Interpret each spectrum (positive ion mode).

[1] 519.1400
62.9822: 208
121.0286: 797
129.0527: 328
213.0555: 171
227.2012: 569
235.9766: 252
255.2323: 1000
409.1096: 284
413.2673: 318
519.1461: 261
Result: No annotation. Eluted at 4.8 min.

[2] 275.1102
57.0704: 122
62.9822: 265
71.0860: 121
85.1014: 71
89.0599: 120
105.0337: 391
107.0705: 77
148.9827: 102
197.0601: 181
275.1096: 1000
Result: Low-mass fragments fit 107.0705 C4H11O3+, 89.0599 C4H9O2+, 85.1014 C6H13+, 71.0860 C5H11+, 57.0704 C4H9+. Eluted at 4.8 min.

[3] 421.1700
57.0705: 63 "C4H9+"
60.0814: 84
71.0859: 120 "C5H11+"
85.1014: 64 "C6H13+"
121.0284: 57
149.0236: 168 "C8H5O3+"
227.2016: 61
349.1841: 709
377.1789: 1000 "C15H30NaO9+ (loss of CO2)"
421.1644: 69 "C16H30NaO11+ (precursor)"
Result: C16H30NaO11+; most likely C16H30O11 as [M+Na]+. No structure assigned. (p = 0.76). Eluted at 4.8 min.
Possible structures for C16H30O11 [M+Na]+ (probability): O=C(O)C(=O)OCCOCCOCCOCCOCCOCCOCCO (in silico), p=20%; none of these, p=80%

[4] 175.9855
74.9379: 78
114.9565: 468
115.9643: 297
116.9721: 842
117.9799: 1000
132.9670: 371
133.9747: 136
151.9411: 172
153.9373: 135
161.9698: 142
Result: Likely inorganic or metal-containing ion. (p = 0.80). Eluted at 4.8 min.

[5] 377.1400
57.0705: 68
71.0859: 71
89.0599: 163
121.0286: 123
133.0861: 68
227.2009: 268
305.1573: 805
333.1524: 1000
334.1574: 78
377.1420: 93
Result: Precursor loses CO2 to 333.1524. Low-mass fragments fit 89.0599 C4H9O2+, 71.0859 C5H11+, 57.0705 C4H9+. Eluted at 4.8 min.

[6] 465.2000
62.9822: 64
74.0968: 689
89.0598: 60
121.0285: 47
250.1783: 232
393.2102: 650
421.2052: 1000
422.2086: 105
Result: Low-mass fragments fit 89.0598 C4H9O2+, 74.0968 C4H12N+. Eluted at 4.8 min.

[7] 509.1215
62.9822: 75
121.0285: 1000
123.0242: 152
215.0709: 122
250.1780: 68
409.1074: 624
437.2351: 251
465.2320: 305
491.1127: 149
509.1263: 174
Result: Precursor loses H2O to 491.1127. Eluted at 4.8 min.

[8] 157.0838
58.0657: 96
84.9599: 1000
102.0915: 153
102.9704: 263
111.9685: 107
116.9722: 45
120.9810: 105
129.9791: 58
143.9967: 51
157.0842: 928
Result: Tentative composition C6H14NaO3+. May be an in-source fragment. Much of the strong signal is not assigned to this ion. Eluted at 4.8 min.

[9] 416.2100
73.0288: 145 "C3H5O2+"
89.0600: 555 "C4H9O2+"
117.0185: 1000 "C4H5O4+"
133.0862: 343 "C6H13O3+"
177.1127: 73 "C8H17O4+"
205.0696: 46
249.0966: 63
302.1433: 56 "C10H24NO9+"
303.1479: 81
399.1846: 57 "C16H31O11+ (loss of NH3)"
Result: C16H34NO11+; most likely C16H30O11 as [M+NH4]+. No structure assigned. (p = 0.83). Eluted at 4.8 min.
Possible structures for C16H30O11 [M+NH4]+ (probability): O=C(O)C(=O)OCCOCCOCCOCCOCCOCCOCCO (in silico), p=19%; none of these, p=81%

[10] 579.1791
62.9822: 34
80.9480: 39
121.0286: 870
197.0600: 1000 "C13H9O2+"
409.1084: 585 "C26H17O5+"
410.1120: 107
411.1037: 52 "C29H15O3+"
471.5320: 31
485.1420: 47 "C32H21O5+ (loss of C6H6O)"
579.1804: 784 "C38H27O6+ (precursor)"
Result: Tentative composition C38H27O6+. (p = 0.51). Eluted at 4.9 min.

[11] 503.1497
121.0286: 1000
409.1078: 199 "C26H17O5+ (loss of C6H6O)"
503.1498: 381 "C32H23O6+ (precursor)"
Result: C32H23O6+; most likely C32H22O6 as [M+H]+. No structure assigned. (p = 0.89). Eluted at 4.9 min.

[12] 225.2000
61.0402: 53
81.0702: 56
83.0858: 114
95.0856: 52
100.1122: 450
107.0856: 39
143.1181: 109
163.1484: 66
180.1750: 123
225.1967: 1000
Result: No annotation. Eluted at 4.9 min.

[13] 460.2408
62.9822: 41
73.0288: 45 "C3H5O2+"
74.0968: 53
89.0599: 385 "C4H9O2+"
117.0185: 1000 "C4H5O4+"
133.0862: 230 "C6H13O3+"
177.1126: 57 "C8H17O4+"
205.0715: 50 "C8H13O6+"
235.0092: 56 "C7H7O9+"
253.0197: 77 "C7H9O10+"
Result: Tentatively bis[2-[2-[2-(2-hydroxyethoxy)ethoxy]ethoxy]ethyl], O=C(OCCOCCOCCOCCO)C(=O)OCCOCCOCCOCCO (C18H34O12, [M+NH4]+). Class: Carboxylic acids and derivatives. (p = 0.51). Eluted at 4.9 min.
Possible structures for C18H34O12 [M+NH4]+ (probability): bis[2-[2-[2-(2-hydroxyethoxy)ethoxy]ethoxy]ethyl], O=C(OCCOCCOCCOCCO)C(=O)OCCOCCOCCOCCO, p=51%; O=C(O)C(=O)OCCOCCOCCOCCOCCOCCOCCOCCO (in silico), p=3%; none of these, p=46%

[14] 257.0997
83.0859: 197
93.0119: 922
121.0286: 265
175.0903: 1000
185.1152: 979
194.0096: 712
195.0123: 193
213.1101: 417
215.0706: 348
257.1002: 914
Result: Precursor loses CO2 to 213.1101. Low-mass fragments fit 83.0859 C6H11+. Eluted at 4.9 min.

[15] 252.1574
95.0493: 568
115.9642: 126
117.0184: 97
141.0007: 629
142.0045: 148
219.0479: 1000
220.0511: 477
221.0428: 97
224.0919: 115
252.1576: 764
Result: No confident match or formula. Eluted at 4.9 min.

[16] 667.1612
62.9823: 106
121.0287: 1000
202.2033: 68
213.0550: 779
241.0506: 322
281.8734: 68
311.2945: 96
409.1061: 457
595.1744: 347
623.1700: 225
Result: Precursor loses CO2 to 623.1700. Candidate ion formulas, none certain: C20H37N4O17P2+ 0.14. Eluted at 4.9 min.

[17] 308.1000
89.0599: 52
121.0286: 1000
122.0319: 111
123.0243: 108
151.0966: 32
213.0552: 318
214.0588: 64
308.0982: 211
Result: Low-mass fragments fit 89.0599 C4H9O2+. Candidate ion formulas, none certain: C10H19N3O6P+ 0.10. Eluted at 4.9 min.

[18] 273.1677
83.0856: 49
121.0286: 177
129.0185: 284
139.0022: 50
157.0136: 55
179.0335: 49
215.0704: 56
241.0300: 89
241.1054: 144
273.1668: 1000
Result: Low-mass fragments fit 83.0856 C6H11+. Eluted at 4.9 min.

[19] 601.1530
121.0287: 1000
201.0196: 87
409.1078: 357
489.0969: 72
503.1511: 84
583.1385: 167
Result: Candidate ion formulas, none certain: C24H29N2O16+ 0.16. Eluted at 4.9 min.

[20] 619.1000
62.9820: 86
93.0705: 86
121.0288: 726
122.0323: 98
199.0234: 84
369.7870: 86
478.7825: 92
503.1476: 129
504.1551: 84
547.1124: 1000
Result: Low-mass fragments fit 93.0705 C7H9+. Eluted at 4.9 min.

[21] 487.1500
74.0968: 42
89.0600: 46
105.0336: 372 "C7H5O+"
117.0184: 75 "C4H5O4+"
121.0286: 1000
239.0869: 44 "C19H11+"
393.1125: 201 "C26H17O4+ (loss of C6H6O)"
409.1091: 95 "C26H17O5+ (loss of C6H6)"
415.1925: 205
487.1553: 521 "C32H23O5+ (precursor)"
Result: Tentative composition C32H23O5+. (p = 0.61). Eluted at 4.9 min.

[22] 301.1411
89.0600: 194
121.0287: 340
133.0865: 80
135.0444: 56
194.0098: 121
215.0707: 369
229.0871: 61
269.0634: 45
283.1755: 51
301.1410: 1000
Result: C16H22NaO4+; most likely C16H22O4 as [M+Na]+. No structure assigned. Eluted at 5.0 min.

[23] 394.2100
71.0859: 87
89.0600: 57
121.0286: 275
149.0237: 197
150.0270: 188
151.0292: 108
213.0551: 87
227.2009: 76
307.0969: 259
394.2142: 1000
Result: Low-mass fragments fit 89.0600 C4H9O2+, 71.0859 C5H11+. Eluted at 5.0 min.

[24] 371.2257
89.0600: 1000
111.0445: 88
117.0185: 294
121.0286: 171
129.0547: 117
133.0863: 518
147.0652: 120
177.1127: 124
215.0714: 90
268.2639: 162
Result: Low-mass fragments fit 89.0600 C4H9O2+. Candidate ion formulas, none certain: C20H35O4S+ 0.27. Eluted at 5.0 min.

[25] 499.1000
62.9823: 34
121.0286: 1000
171.1386: 78
333.0773: 189 "C20H13O5+"
409.1088: 450 "C26H17O5+ (loss of C2H2O4)"
410.1113: 103
427.1191: 534 "C26H19O6+ (loss of C2O3)"
428.1210: 88
Result: C28H19O9+; most likely C28H18O9 as [M+H]+. No structure assigned. (p = 0.73). Eluted at 5.0 min.

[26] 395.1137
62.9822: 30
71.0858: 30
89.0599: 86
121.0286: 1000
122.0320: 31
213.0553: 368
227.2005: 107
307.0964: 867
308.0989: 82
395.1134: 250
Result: Low-mass fragments fit 89.0599 C4H9O2+. Eluted at 5.0 min.

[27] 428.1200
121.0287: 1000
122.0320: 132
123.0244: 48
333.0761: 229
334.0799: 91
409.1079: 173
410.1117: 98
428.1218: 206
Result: Candidate ion formulas, none certain: C17H23N3O8P+ 0.17. Eluted at 5.0 min.

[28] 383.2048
121.0287: 103
123.0240: 11
171.1379: 49 "C10H19O2+"
197.0600: 122
213.0553: 117
267.1202: 47 "C12H20NaO5+"
281.1359: 32 "C13H22NaO5+"
289.0872: 27
327.1414: 96 "C14H24NaO7+ (loss of C4H8)"
383.2047: 1000 "C18H32NaO7+ (precursor)"
Result: Ion formula C18H32NaO7+; adduct and structure open. (p = 0.98). Eluted at 5.0 min.

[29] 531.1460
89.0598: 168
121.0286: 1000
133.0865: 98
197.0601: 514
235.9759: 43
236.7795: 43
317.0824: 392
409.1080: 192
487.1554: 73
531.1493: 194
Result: Low-mass fragments fit 133.0865 C6H13O3+, 89.0598 C4H9O2+. Candidate ion formulas, none certain: C21H27N2O14+ 0.15. Eluted at 5.0 min.

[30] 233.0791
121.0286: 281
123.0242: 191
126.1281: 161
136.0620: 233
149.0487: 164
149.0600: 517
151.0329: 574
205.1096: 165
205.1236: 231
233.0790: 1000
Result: No confident match or formula. Eluted at 5.0 min.

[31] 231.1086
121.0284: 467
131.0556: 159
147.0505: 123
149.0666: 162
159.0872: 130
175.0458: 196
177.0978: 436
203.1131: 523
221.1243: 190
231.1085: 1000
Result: Precursor loses CO to 203.1131, C4H8 to 175.0458. Eluted at 5.0 min.

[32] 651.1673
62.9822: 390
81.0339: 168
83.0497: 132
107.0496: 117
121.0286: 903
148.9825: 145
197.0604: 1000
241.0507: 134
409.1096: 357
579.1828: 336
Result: Low-mass fragments fit 83.0497 C5H7O+. Eluted at 5.0 min.

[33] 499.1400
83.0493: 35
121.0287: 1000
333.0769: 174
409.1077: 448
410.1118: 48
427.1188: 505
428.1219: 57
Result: Candidate ion formulas, none certain: C21H27N2O10S+ 0.10. Eluted at 5.1 min.

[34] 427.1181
121.0286: 1000
333.0762: 291 "C20H13O5+ (loss of C6H6O)"
366.1978: 40
409.1079: 236 "C26H17O5+ (loss of H2O)"
410.1107: 34
427.1185: 430 "C26H19O6+ (precursor)"
Result: Tentative composition C26H19O6+. (p = 0.56). Eluted at 5.1 min.

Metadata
Instrument: Q Exactive
Run type: blank
Method: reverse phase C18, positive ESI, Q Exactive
Dataset: ABX 3D Mouse Plates 1-16
Tags: 3DMouse
